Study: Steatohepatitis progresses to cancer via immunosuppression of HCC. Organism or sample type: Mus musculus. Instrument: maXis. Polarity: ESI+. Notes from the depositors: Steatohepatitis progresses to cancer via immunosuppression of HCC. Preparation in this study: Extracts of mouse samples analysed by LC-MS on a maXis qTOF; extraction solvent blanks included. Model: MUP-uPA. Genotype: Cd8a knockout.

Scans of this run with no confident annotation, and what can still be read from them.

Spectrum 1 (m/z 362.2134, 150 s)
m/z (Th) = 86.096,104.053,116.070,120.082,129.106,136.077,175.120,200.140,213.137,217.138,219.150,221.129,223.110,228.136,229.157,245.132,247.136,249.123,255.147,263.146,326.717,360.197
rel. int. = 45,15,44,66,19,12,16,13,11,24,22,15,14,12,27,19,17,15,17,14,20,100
Best ion formula, uncertain: C16H32N3O4S+. This spectrum alone may not be enough to confirm it. Estimated probability 0.60.
Fragment ions: m/z 86.096 C5H12N+; m/z 104.053 C4H10NS+; m/z 116.070 C5H10NO2+; m/z 120.082 C8H10N+; m/z 136.077 C8H10NO+; m/z 200.140 C9H18N3O2+; m/z 217.138 C10H21N2OS+; m/z 219.150 C13H19N2O+; m/z 223.110 C8H19N2O3S+; m/z 229.157 C11H21N2O3+; m/z 245.132 C11H21N2O2S+; m/z 247.136 C12H23O3S+

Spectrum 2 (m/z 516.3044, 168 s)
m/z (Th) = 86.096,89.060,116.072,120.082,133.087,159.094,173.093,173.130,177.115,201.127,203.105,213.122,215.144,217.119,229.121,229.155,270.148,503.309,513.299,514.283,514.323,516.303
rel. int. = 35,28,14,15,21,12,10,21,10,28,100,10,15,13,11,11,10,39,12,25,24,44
Ion C23H42N5O8+, likely [M+H]+ of C23H41N5O8; structure open. Likely class: Polypeptides. A better scan would help confirm this. Estimated probability 0.91.
Fragment ions: m/z 86.096 C5H12N+; m/z 89.060 C4H9O2+; m/z 116.072 C5H10NO2+; m/z 120.082 C8H10N+; m/z 133.087 C6H13O3+; m/z 173.093 C7H13N2O3+; m/z 173.130 C8H17N2O2+; m/z 177.115 C9H13N4+; m/z 201.127 C14H17O+; m/z 215.144 C15H19O+; m/z 217.119 C9H17N2O4+; m/z 229.155 C11H21N2O3+; m/z 516.303 C23H42N5O8+ precursor

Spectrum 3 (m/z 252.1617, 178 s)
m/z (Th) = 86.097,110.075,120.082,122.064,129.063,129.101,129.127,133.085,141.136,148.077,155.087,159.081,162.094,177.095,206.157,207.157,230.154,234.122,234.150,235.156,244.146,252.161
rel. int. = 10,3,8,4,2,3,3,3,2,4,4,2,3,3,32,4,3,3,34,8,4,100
Ion C14H22NO3+, likely [M+H]+ of C14H21NO3; structure open. Estimated probability 0.80.
Fragment ions: m/z 86.097 C5H12N+; m/z 120.082 C8H10N+; m/z 129.127 C8H17O+; m/z 148.077 C9H10NO+; m/z 155.087 C12H11+ (loss of C2H11NO3); m/z 159.081 C11H11O+ (loss of C3H11NO2); m/z 234.150 C14H20NO2+ (loss of H2O); m/z 252.161 C14H22NO3+ precursor

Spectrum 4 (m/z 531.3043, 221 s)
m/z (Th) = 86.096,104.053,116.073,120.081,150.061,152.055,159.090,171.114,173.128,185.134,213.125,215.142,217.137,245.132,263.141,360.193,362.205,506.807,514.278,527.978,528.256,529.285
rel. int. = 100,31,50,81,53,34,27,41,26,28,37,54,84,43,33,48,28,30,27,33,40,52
Neutral losses: NH3 to 514.278. Fragments with one fitting formula: 120.081 C8H10N+, 86.096 C5H12N+. Possible markers: 120.081 (phenylalanine immonium), 86.096 (leucine or isoleucine immonium).

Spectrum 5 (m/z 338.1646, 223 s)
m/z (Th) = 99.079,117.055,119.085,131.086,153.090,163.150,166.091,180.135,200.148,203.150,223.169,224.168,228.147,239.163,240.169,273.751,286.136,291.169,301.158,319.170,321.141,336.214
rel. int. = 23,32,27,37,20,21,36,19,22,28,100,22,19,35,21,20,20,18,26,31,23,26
Best ion formula, uncertain: C14H28NO6S+. This ion alone may not settle the call.

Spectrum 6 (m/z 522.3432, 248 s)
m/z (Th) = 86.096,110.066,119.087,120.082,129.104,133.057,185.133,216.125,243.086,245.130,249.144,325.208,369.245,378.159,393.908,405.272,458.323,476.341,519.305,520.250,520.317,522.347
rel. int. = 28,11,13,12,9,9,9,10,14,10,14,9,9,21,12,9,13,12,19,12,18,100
Fragments with one fitting formula: 129.104 C6H13N2O+, 120.082 C8H10N+, 119.087 C9H11+, 86.096 C5H12N+. Possible markers: 120.082 (phenylalanine immonium), 86.096 (leucine or isoleucine immonium).

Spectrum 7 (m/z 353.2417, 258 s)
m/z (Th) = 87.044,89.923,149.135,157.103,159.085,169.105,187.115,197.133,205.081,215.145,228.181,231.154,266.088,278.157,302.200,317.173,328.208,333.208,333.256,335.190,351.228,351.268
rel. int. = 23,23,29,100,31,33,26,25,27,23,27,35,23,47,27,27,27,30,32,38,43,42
Fragments with one fitting formula: 87.044 C4H7O2+.

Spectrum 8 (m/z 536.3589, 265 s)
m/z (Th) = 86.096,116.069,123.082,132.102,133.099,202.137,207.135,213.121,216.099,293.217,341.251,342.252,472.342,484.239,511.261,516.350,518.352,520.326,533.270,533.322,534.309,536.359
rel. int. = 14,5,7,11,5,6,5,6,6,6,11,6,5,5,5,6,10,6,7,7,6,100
Best ion formula, uncertain: C30H50NO7+. This ion alone may not settle the call.

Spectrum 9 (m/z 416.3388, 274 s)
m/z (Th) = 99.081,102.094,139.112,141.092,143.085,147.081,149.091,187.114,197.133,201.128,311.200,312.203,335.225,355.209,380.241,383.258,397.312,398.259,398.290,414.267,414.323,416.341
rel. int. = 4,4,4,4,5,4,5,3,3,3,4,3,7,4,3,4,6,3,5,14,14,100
Fragments with one fitting formula: 149.091 C5H13N2O3+, 141.092 C8H13O2+.

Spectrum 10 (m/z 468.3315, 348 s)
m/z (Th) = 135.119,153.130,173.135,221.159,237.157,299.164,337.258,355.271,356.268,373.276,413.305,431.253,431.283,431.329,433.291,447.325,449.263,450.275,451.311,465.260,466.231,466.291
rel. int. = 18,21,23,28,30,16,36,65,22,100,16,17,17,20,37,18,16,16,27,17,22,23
Best ion formula, uncertain: C26H46NO6+. A better scan would help confirm this. Estimated probability 0.88.
Fragment ions: m/z 173.135 C13H17+; m/z 337.258 C17H37O6+; m/z 373.276 C24H37O3+ (loss of C2H9NO3); m/z 451.311 C26H43O6+ (loss of NH3)

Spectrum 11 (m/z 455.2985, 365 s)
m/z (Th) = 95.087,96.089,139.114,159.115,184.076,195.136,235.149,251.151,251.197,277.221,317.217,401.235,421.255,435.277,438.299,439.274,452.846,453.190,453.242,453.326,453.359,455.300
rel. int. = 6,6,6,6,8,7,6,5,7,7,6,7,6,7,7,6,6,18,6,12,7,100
Fragments with one fitting formula: 139.114 C9H15O+, 95.087 C7H11+.

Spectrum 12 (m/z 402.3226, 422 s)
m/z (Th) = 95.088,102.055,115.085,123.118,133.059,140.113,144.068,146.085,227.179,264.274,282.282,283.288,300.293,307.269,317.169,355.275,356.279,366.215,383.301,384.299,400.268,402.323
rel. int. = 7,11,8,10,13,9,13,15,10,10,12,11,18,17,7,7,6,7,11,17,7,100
Neutral losses: C2H6O to 356.279. Fragments with one fitting formula: 123.118 C9H15+, 102.055 C4H8NO2+.

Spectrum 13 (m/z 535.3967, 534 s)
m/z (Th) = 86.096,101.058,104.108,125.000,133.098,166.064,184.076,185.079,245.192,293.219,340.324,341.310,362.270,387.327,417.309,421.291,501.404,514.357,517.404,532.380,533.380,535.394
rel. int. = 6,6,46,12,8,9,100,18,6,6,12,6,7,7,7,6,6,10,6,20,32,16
Fragments with one fitting formula: 104.108 C5H14NO+, 86.096 C5H12N+. Possible markers: 104.108 (choline).

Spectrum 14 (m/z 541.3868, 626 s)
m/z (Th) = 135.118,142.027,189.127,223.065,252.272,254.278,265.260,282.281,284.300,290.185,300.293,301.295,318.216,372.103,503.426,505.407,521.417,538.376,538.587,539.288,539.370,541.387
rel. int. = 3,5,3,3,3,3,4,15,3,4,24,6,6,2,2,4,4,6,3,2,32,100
Candidate ion formulas, none certain: C29H53N2O7+ 0.78. If right, neutral C29H52N2O7, [M+H]+. Under C29H53N2O7+: main product ions: 300.293 C18H38NO2+, 282.281 C18H36NO+, 189.127 C13H17O+, 135.118 C10H15+.

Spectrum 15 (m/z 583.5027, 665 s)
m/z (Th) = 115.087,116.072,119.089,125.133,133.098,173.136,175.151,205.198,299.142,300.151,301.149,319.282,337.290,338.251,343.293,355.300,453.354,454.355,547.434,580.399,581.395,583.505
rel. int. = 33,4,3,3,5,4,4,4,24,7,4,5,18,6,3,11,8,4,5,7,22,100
Best ion formula, uncertain: C34H67N2O5+. A better scan would help confirm this.
